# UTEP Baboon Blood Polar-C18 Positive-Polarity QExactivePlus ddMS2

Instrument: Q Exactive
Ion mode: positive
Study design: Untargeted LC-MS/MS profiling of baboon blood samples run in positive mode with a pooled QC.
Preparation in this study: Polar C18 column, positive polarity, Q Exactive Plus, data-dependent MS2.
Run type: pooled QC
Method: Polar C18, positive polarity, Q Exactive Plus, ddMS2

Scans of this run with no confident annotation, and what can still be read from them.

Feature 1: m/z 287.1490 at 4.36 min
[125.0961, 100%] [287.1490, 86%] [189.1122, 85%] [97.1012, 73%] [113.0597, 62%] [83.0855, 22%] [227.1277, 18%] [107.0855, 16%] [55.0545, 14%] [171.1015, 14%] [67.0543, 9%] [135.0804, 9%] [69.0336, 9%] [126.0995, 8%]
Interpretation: Likely formula C14H22O6 ([M+H]+, ion C14H23O6+).
Peak formulas, by exact mass: 55.0545 C4H7+; 67.0543 C5H7+; 69.0336 C4H5O+; 83.0855 C6H11+; 97.1012 C7H13+ (C7H10O6 lost); 107.0855 C8H11+ (C6H12O6 lost); 113.0597 C6H9O2+ (C8H14O4 lost); 125.0961 C8H13O+ (C6H10O5 lost); 135.0804 C9H11O+ (C5H12O5 lost); 171.1015 C9H15O3+ (C5H8O3 lost); 189.1122 C9H17O4+ (C5H6O2 lost); 227.1277 C12H19O4+ (C2H4O2 lost); 287.1490 precursor

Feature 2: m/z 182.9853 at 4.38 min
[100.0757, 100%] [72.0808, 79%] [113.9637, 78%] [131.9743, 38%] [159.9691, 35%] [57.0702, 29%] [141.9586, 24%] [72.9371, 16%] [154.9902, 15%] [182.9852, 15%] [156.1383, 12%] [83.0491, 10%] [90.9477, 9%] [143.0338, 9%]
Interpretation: Probably not a sample metabolite as such: iron adduct ion, FeC5H7N2O2+.

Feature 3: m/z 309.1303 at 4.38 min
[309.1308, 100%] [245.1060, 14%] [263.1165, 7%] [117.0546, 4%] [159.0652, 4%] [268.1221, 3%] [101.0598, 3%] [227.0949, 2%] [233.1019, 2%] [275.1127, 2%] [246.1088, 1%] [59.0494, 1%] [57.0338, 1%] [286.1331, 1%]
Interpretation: Composition C14H22NaO6+; not identified further. This ion alone may not settle the call.

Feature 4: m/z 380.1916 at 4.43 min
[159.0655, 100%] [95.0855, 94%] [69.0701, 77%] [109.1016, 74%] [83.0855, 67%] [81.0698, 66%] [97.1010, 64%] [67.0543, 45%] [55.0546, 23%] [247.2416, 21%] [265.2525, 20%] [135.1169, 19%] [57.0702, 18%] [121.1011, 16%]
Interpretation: Tentative composition C16H30NO9+.
Peak formulas, by exact mass: 55.0546 C4H7+; 57.0702 C4H9+; 67.0543 C5H7+; 69.0701 C5H9+; 81.0698 C6H9+; 83.0855 C6H11+; 95.0855 C7H11+; 97.1010 C7H13+; 109.1016 C8H13+; 121.1011 C9H13+; 135.1169 C10H15+; 159.0655 C7H11O4+

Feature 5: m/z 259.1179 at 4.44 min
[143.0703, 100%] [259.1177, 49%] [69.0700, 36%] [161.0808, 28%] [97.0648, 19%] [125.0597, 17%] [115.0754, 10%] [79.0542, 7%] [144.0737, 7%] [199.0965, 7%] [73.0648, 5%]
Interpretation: Likely formula C12H18O6 ([M+H]+, ion C12H19O6+).
Peak formulas, by exact mass: 69.0700 C5H9+ (C7H10O6 lost); 73.0648 C4H9O+ (C8H10O5 lost); 79.0542 C6H7+ (C6H12O6 lost); 97.0648 C6H9O+ (C6H10O5 lost); 115.0754 C6H11O2+ (C6H8O4 lost); 125.0597 C7H9O2+ (C5H10O4 lost); 143.0703 C7H11O3+ (C5H8O3 lost); 161.0808 C7H13O4+ (C5H6O2 lost); 199.0965 C10H15O4+ (C2H4O2 lost); 259.1177 precursor

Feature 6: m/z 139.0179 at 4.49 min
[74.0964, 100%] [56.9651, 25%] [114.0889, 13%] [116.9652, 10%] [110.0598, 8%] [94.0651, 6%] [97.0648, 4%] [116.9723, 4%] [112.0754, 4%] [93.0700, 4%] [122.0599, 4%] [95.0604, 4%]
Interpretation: No formula scored well. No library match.

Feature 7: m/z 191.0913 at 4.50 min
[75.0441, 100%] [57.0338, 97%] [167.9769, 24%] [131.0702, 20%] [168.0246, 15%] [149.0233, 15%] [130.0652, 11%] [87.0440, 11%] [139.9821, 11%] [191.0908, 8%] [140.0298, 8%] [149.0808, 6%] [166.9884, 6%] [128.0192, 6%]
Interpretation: Likely formula C8H14O5 ([M+H]+, ion C8H15O5+).
Peak formulas, by exact mass: 57.0338 C3H5O+ (C5H10O4 lost); 75.0441 C3H7O2+ (C5H8O3 lost); 87.0440 C4H7O2+ (C4H8O3 lost); 131.0702 C6H11O3+ (C2H4O2 lost); 149.0808 C6H13O4+ (C2H2O lost); 191.0908 precursor

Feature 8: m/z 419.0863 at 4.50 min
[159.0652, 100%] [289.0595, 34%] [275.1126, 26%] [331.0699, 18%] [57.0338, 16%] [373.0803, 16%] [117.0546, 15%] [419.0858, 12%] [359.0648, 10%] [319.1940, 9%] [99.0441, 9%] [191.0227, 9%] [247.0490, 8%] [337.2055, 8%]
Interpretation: Losses from the precursor: CH2O2 to 373.0803, C2H4O2 to 359.0648. Fragments with one fitting formula: 117.0546 C5H9O3+, 99.0441 C5H7O2+, 57.0338 C3H5O+. Candidate ion formulas, none certain: C14H19N4O9S+, score 0.19; C16H20ClN2O9+, score 0.08. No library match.

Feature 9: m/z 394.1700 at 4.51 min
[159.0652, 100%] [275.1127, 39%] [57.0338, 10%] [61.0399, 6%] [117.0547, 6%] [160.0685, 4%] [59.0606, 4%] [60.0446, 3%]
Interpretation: Fragments with one fitting formula: 117.0547 C5H9O3+, 57.0338 C3H5O+. No formula scored well. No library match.

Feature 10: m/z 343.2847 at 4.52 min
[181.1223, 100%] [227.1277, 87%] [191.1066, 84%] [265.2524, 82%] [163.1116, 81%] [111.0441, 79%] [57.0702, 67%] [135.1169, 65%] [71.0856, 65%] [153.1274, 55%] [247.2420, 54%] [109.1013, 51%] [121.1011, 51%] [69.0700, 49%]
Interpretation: Likely formula C20H38O4 ([M+H]+, ion C20H39O4+).
Peak formulas, by exact mass: 57.0702 C4H9+; 69.0700 C5H9+; 71.0856 C5H11+; 109.1013 C8H13+; 111.0441 C6H7O2+; 121.1011 C9H13+; 135.1169 C10H15+; 153.1274 C10H17O+ (C10H22O3 lost); 163.1116 C11H15O+ (C9H24O3 lost); 181.1223 C11H17O2+ (C9H22O2 lost); 247.2420 C18H31+ (C2H8O4 lost); 265.2524 C18H33O+ (C2H6O3 lost)

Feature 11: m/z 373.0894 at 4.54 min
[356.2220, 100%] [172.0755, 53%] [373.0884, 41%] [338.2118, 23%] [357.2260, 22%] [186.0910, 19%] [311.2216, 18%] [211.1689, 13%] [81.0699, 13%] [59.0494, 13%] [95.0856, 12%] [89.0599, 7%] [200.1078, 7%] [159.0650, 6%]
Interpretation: Tentative composition C17H18NaO8+. A better scan would help confirm this. Much of the strong signal is not assigned to this ion.

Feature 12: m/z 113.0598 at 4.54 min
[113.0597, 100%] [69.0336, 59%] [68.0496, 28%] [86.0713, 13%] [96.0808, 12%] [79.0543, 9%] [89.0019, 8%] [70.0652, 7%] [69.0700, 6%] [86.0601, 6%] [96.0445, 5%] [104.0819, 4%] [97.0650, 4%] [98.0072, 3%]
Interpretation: Losses from the precursor: CO2 to 69.0700. Fragments with one fitting formula: 97.0650 C6H9O+, 79.0543 C6H7+, 69.0700 C5H9+, 69.0336 C4H5O+, 68.0496 C4H6N+. No formula scored well. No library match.

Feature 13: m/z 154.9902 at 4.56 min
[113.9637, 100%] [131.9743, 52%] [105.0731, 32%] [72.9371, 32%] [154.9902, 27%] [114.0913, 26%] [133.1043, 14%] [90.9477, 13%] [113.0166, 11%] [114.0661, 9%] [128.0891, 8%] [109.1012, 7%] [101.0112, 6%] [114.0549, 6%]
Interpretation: Probably not a sample metabolite as such: iron adduct ion, FeC4H7N2O+.

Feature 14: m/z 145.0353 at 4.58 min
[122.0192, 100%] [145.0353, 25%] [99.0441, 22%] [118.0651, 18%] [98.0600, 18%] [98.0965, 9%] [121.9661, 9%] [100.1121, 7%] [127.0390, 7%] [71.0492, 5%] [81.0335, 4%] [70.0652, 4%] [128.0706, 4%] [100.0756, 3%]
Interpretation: Fragments with one fitting formula: 99.0441 C5H7O2+, 71.0492 C4H7O+. No formula scored well. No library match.

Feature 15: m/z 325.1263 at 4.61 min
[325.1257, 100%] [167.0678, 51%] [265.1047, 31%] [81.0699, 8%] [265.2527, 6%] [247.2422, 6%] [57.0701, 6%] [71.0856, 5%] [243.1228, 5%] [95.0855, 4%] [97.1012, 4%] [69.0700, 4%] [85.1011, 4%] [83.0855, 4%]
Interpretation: Tentative composition C14H22NaO7+.
Peak formulas, by exact mass: 57.0701 C4H9+; 69.0700 C5H9+; 71.0856 C5H11+; 81.0699 C6H9+; 83.0855 C6H11+; 85.1011 C6H13+; 95.0855 C7H11+; 97.1012 C7H13+; 167.0678 C7H12NaO3+ (C7H10O4 lost); 243.1228 C12H19O5+ (C2H3NaO2 lost); 265.1047 C12H18NaO5+ (C2H4O2 lost); 325.1257 precursor

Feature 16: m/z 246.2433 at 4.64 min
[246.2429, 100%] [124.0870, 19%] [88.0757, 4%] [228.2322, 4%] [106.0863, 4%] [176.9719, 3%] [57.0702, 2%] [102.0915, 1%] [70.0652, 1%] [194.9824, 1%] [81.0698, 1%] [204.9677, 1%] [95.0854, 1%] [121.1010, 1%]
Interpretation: Composition C14H32NO2+; not identified further.

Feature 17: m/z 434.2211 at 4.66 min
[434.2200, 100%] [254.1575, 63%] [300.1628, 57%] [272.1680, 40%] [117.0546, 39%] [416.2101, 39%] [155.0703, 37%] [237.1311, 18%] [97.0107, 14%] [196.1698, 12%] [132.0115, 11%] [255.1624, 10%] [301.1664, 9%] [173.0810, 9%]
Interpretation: Losses from the precursor: H2O to 416.2101, C6H10O5 to 272.1680, C6H12O6 to 254.1575. Candidate ion formulas, none certain: C20H36NO7S+, score 0.50. Top candidate: [M+H]+ of C20H35NO7S. Assuming C20H36NO7S+: assigned ions: 416.2101 C20H34NO6S+, 300.1628 C15H26NO3S+, 272.1680 C14H26NO2S+, 254.1575 C14H24NOS+, 237.1311 C14H21OS+, 196.1698 C12H22NO+, 173.0810 C8H13O4+, 155.0703 C8H11O3+, 132.0115 C4H6NO2S+, 117.0546 C5H9O3+, 97.0107 C5H5S+. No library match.

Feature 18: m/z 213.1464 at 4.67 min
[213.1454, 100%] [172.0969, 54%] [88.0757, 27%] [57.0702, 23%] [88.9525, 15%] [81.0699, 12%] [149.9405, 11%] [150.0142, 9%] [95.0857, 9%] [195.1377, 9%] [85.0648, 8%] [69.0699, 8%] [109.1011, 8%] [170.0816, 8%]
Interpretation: Fragments with one fitting formula: 57.0702 C4H9+. No formula scored well. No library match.

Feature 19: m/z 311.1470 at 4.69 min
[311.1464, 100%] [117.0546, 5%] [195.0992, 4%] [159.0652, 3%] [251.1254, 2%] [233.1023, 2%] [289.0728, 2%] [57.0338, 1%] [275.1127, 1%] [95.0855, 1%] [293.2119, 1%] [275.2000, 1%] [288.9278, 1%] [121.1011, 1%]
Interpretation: Losses from the precursor: C2H4O2 to 251.1254. Fragments with one fitting formula: 121.1011 C9H13+, 117.0546 C5H9O3+, 95.0855 C7H11+, 57.0338 C3H5O+. No formula scored well. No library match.

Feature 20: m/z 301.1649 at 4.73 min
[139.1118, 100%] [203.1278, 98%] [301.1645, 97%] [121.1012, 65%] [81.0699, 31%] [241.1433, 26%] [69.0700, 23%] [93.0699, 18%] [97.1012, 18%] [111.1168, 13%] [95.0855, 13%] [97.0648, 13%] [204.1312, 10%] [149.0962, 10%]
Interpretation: Tentative composition C15H25O6+. This spectrum alone may not be enough to confirm it.
Peak formulas, by exact mass: 69.0700 C5H9+; 81.0699 C6H9+; 93.0699 C7H9+; 95.0855 C7H11+; 97.0648 C6H9O+; 97.1012 C7H13+; 111.1168 C8H15+ (C7H10O6 lost); 121.1012 C9H13+ (C6H12O6 lost); 139.1118 C9H15O+ (C6H10O5 lost); 149.0962 C10H13O+ (C5H12O5 lost); 203.1278 C10H19O4+ (C5H6O2 lost); 241.1433 C13H21O4+ (C2H4O2 lost); 301.1645 precursor

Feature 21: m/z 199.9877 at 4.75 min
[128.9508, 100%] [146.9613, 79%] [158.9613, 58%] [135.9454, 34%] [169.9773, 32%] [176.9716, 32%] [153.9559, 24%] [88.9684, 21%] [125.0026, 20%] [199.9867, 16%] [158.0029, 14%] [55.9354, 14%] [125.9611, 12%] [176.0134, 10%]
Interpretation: Reads as inorganic or metal-containing ion.

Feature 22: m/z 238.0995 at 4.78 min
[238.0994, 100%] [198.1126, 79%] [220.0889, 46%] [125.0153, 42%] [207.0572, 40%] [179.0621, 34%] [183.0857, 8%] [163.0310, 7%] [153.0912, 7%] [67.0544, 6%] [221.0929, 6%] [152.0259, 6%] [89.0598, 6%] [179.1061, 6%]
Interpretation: Likely Ketamine, CNC1(c2ccccc2Cl)CCCCC1=O (C13H16ClNO, [M+H]+).
Candidates for C13H16ClNO [M+H]+, with the chance of each: Ketamine, CNC1(c2ccccc2Cl)CCCCC1=O 0.83; 1-(2-Chloro-N-methylbenzimidoyl)cyclopentanol, CN=C(c1ccccc1Cl)C1(O)CCCC1 0.05; 1-(2-chlorophenyl)-2-methyliminocyclohexan-1-ol, CN=C1CCCCC1(O)c1ccccc1Cl 0.04; other 0.08
Peak formulas, by exact mass: 67.0544 C5H7+ (C8H10ClNO lost); 125.0153 C7H6Cl+ chlorobenzyl; 152.0259 C8H7ClN+ (C5H10O lost); 163.0310 C10H8Cl+ (C3H9NO lost); 179.0621 C11H12Cl+ (C2H5NO lost); 207.0572 C12H12ClO+ (CH5N lost); 220.0889 C13H15ClN+ (H2O lost); 238.0994 precursor

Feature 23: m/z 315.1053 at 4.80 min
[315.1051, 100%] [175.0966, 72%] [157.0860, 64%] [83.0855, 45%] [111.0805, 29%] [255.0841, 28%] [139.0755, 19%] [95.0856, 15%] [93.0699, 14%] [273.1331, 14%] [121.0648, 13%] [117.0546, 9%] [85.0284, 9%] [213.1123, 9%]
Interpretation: Likely formula C12H20O8 ([M+Na]+, ion C12H20NaO8+). A better scan would help confirm this.
Candidates for C12H20O8 [M+Na]+, with the chance of each: [3-(2,3-diacetyloxypropoxy)-2-hydroxypropyl] acetate, CC(=O)OCC(O)COCC(COC(C)=O)OC(C)=O 0.08; CC(=O)OCC(COCC(CO)OC(C)=O)OC(C)=O 0.05; [2-(2,3-diacetyloxypropoxy)-3-hydroxypropyl] acetate, CC(=O)OCC(CO)OCC(COC(C)=O)OC(C)=O 0.04; other 0.83
Peak formulas, by exact mass: 83.0855 C6H11+; 85.0284 C4H5O2+; 93.0699 C7H9+; 95.0856 C7H11+; 111.0805 C7H11O+; 117.0546 C5H9O3+ (C7H11NaO5 lost); 121.0648 C8H9O+ (C4H11NaO7 lost); 139.0755 C8H11O2+ (C4H9NaO6 lost); 157.0860 C8H13O3+ (C4H7NaO5 lost); 175.0966 C8H15O4+ (C4H5NaO4 lost); 213.1123 C11H17O4+ (CH3NaO4 lost); 255.0841 C10H16NaO6+ (C2H4O2 lost); 315.1051 precursor

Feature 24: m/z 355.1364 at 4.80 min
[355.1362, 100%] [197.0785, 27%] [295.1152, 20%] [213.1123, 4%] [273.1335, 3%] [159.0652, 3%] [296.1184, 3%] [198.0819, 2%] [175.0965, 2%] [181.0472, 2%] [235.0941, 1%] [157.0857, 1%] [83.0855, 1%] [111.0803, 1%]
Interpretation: Tentative composition C15H24NaO8+.
Peak formulas, by exact mass: 83.0855 C6H11+; 157.0857 C8H13O3+ (C7H11NaO5 lost); 159.0652 C7H11O4+ (C8H13NaO4 lost); 175.0965 C8H15O4+ (C7H9NaO4 lost); 181.0472 C7H10NaO4+ (C8H14O4 lost); 197.0785 C8H14NaO4+ (C7H10O4 lost); 213.1123 C11H17O4+ (C4H7NaO4 lost); 235.0941 C11H16NaO4+ (C4H8O4 lost); 273.1335 C13H21O6+ (C2H3NaO2 lost); 295.1152 C13H20NaO6+ (C2H4O2 lost); 355.1362 precursor

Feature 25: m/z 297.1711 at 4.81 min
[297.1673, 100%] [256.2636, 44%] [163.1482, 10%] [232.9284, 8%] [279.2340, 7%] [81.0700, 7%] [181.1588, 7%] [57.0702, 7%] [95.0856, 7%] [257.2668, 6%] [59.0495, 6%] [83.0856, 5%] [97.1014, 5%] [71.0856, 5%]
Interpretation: Fragments with one fitting formula: 163.1482 C12H19+, 97.1014 C7H13+, 95.0856 C7H11+, 83.0856 C6H11+, 81.0700 C6H9+, 71.0856 C5H11+, 59.0495 C3H7O+, 57.0702 C4H9+. No formula scored well. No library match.

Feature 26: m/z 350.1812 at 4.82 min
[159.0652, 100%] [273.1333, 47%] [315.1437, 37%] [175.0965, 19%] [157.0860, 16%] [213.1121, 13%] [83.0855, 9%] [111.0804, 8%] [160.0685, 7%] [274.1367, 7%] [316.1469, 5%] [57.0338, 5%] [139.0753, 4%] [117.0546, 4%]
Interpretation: Tentative composition C15H28NO8+.
Peak formulas, by exact mass: 57.0338 C3H5O+; 83.0855 C6H11+; 111.0804 C7H11O+; 139.0753 C8H11O2+; 157.0860 C8H13O3+ (C7H15NO5 lost); 159.0652 C7H11O4+ (C8H17NO4 lost); 175.0965 C8H15O4+ (C7H13NO4 lost); 213.1121 C11H17O4+ (C4H11NO4 lost); 273.1333 C13H21O6+ (C2H7NO2 lost); 315.1437 C15H23O7+ (H2O + NH3 lost)

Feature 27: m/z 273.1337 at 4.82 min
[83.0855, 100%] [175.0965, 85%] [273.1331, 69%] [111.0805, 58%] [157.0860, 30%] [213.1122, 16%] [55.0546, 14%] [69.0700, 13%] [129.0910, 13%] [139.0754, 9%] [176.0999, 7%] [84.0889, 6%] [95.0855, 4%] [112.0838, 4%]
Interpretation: Tentative composition C13H21O6+.
Peak formulas, by exact mass: 55.0546 C4H7+; 69.0700 C5H9+; 83.0855 C6H11+ (C7H10O6 lost); 111.0805 C7H11O+ (C6H10O5 lost); 129.0910 C7H13O2+ (C6H8O4 lost); 139.0754 C8H11O2+ (C5H10O4 lost); 157.0860 C8H13O3+ (C5H8O3 lost); 175.0965 C8H15O4+ (C5H6O2 lost); 213.1122 C11H17O4+ (C2H4O2 lost); 273.1331 precursor

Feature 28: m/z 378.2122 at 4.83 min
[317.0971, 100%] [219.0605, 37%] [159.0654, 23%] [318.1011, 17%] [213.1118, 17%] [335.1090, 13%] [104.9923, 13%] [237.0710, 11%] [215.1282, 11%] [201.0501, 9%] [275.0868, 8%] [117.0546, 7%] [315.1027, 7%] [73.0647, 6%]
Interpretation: Fragments with one fitting formula: 117.0546 C5H9O3+, 73.0647 C4H9O+. No formula scored well. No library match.

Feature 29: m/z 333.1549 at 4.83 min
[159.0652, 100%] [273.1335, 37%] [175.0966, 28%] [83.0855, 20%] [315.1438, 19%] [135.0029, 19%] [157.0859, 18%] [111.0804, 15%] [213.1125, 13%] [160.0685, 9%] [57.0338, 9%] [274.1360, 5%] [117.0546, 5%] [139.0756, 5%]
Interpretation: Tentative composition C15H25O8+.
Peak formulas, by exact mass: 57.0338 C3H5O+; 83.0855 C6H11+; 111.0804 C7H11O+; 117.0546 C5H9O3+; 139.0756 C8H11O2+ (C7H14O6 lost); 157.0859 C8H13O3+ (C7H12O5 lost); 159.0652 C7H11O4+ (C8H14O4 lost); 175.0966 C8H15O4+ (C7H10O4 lost); 213.1125 C11H17O4+ (C4H8O4 lost); 273.1335 C13H21O6+ (C2H4O2 lost); 315.1438 C15H23O7+ (H2O lost)
